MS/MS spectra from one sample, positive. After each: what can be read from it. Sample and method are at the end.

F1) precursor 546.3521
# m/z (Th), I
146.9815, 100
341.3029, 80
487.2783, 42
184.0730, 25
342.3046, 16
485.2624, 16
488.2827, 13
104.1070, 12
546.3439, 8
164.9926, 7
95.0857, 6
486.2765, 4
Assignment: Mass differences fit C3H9N to 487.2783. Probably LPC 18:0, C26H54NO7P, as [M+Na]+. Retention time: 380 s.

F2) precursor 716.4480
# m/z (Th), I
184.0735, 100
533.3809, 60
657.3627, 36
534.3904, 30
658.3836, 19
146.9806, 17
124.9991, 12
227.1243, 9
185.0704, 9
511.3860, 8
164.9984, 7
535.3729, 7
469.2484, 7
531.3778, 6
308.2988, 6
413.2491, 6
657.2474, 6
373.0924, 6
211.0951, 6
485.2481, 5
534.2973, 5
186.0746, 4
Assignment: Best ion formula, uncertain: C35H68NNaO10P+. This ion alone may not settle the call. Retention time: 417 s.

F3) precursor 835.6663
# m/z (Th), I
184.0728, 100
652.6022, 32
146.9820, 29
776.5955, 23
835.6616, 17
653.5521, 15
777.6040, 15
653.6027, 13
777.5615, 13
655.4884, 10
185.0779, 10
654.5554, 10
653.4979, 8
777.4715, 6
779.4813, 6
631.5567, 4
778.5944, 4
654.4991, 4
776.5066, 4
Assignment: Mass differences fit C3H9N to 776.5955. The ion is C47H93N2NaO6P+. Likely class: Sphingolipids. This scan alone may not settle the call. Retention time: 467 s.

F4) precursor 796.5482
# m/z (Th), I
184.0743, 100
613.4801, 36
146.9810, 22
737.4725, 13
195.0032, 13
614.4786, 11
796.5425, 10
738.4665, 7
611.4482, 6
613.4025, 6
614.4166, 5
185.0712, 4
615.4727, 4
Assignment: Mass differences fit C3H9N to 737.4725. Tentatively the lipid PC 36:5;O (C44H78NO9P, [M+H]+). This scan alone may not settle the call. Retention time: 479 s.

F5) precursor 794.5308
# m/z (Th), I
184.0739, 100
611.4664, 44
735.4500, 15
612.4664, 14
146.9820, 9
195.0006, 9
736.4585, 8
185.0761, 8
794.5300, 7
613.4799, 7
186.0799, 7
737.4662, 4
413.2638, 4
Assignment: Best ion formula, uncertain: C42H78NNaO9P+. This ion alone may not settle the call. Retention time: 495 s.

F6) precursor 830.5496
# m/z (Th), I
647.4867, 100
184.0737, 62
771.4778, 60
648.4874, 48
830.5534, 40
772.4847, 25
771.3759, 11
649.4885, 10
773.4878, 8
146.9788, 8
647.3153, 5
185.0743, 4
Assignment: Mass differences fit C3H9N to 771.4778. Probably PC 34:1;O3, C42H82NO11P, as [M+Na]+. Retention time: 406 s.

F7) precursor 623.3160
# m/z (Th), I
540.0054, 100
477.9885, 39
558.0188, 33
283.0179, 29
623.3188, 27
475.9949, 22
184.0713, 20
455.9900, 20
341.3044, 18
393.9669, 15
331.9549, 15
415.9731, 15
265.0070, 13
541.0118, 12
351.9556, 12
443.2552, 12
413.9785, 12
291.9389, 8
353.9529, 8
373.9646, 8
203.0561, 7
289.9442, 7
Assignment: Mass differences fit C6H12O6 to 443.2552. The ion is C27H53NaO12P+. This scan alone may not settle the call. Retention time: 401 s.

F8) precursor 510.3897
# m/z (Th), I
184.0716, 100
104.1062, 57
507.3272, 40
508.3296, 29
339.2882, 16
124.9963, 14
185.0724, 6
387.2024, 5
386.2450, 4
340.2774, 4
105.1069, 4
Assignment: Fragment formulas: 184.0716 C5H15NO4P+, 104.1062 C5H14NO+. Tentatively the lipid LPC O-18:0 (C26H56NO6P, [M+H]+). Retention time: 398 s.

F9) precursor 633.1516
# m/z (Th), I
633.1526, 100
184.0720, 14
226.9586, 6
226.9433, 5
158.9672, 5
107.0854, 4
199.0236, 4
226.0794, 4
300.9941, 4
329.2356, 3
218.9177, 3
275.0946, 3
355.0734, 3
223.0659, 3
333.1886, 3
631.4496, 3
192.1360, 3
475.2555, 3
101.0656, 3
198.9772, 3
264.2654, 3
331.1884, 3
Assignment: Likely siloxane background ion. This scan alone may not settle the call. Retention time: 489 s.

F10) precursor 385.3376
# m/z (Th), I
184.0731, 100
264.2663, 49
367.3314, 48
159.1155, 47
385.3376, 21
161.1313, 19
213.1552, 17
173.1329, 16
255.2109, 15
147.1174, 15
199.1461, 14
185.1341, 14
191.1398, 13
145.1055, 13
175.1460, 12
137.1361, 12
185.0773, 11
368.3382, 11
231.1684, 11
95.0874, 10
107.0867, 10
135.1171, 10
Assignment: Low-mass fragments fit 135.1171 C10H15+, 107.0867 C8H11+. Retention time: 472 s.

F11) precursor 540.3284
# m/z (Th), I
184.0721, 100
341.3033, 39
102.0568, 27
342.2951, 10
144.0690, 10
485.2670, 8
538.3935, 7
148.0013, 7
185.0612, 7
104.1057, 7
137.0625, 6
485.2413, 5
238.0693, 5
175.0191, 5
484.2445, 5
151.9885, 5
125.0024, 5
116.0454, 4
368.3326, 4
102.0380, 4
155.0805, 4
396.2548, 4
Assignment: Best ion formula, uncertain: C25H51NO9P+. This scan alone may not settle the call. Retention time: 397 s.
Possible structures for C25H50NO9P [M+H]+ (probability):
- CCCCCCCCCCCCCCCCCC(=O)OCC(O)COP(=O)(O)OCC(NC)C(=O)O 0.26
- CCCCCCCCCCCCCCCCCC(=O)OCC(O)COP(=O)(O)OCC(N)C(=O)OC 0.16
- CCCCCCCCCCCCCCCCCC(=O)OCC(O)COP(=O)(O)OC(C)C(N)C(=O)O 0.15
- other 0.43

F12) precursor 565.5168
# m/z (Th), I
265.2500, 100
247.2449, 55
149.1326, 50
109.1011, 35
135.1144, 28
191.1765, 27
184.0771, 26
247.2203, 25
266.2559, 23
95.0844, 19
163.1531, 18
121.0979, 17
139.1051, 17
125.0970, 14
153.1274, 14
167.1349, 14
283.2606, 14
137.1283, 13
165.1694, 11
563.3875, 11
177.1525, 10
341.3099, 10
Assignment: Peaks explained: 265.2500 C18H33O+, 149.1326 C11H17+, 109.1011 C8H13+, 95.0844 C7H11+. The ion is C36H69O4+. Some main peaks are unassigned, so the spectrum may be mixed. Retention time: 457 s.

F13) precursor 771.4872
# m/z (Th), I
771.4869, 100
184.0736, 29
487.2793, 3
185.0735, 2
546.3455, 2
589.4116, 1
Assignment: Tentatively the lipid PS 34:5 (C40H68NO10P, [M+NH4]+). This scan alone may not settle the call. Retention time: 389 s.

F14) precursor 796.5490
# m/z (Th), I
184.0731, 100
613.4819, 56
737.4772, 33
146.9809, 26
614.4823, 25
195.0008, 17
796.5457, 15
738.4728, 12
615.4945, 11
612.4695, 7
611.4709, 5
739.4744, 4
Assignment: Mass differences fit C3H9N to 737.4772. C44H79NO9P+; most likely C44H78NO9P as [M+H]+. No structure assigned. This scan alone may not settle the call. Retention time: 483 s.

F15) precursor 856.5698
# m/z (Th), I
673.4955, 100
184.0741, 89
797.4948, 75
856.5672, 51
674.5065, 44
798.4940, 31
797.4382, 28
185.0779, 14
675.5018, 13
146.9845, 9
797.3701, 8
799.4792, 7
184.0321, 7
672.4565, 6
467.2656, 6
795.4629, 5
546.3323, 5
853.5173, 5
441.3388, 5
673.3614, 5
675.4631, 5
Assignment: Mass differences fit C3H9N to 797.4948. Tentatively the lipid PC 36:2;O3 (C44H84NO11P, [M+Na]+). Retention time: 411 s.

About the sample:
Source given for the study: animalia
Instrument: maXis
Preparation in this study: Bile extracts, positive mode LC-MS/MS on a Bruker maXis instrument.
Method: positive mode LC-MS/MS, maXis
Material: bile
Title: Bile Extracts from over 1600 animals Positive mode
